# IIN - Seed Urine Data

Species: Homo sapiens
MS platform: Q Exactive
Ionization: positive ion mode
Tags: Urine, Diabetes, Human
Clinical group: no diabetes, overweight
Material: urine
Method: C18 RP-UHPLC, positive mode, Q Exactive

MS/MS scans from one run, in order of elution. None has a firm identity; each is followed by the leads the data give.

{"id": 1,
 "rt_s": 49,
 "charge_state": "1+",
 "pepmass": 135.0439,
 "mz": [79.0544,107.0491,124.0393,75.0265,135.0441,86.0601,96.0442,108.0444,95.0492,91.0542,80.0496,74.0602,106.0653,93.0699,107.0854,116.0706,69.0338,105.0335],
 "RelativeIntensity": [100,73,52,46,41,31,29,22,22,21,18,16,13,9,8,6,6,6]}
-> The ion is C8H7O2+.

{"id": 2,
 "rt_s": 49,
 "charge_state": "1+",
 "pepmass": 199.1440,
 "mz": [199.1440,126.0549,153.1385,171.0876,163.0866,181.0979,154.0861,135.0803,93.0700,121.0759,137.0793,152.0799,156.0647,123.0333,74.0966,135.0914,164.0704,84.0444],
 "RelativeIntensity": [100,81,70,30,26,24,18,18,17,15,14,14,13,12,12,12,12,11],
 "ion": ["precursor","C6H8NO2+","C9H17N2+","","","","C8H12NO2+","C9H11O+","C7H9+","C7H9N2+","","","","","C4H12N+","C8H11N2+","","C4H6NO+"]}
-> Ion formula probably C10H19N2O2+.

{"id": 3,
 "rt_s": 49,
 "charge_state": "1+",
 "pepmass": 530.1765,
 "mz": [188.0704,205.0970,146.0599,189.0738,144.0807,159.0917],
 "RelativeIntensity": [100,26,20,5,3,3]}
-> Candidate ion formulas, none certain: C25H28N3O10+, score 0.14. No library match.
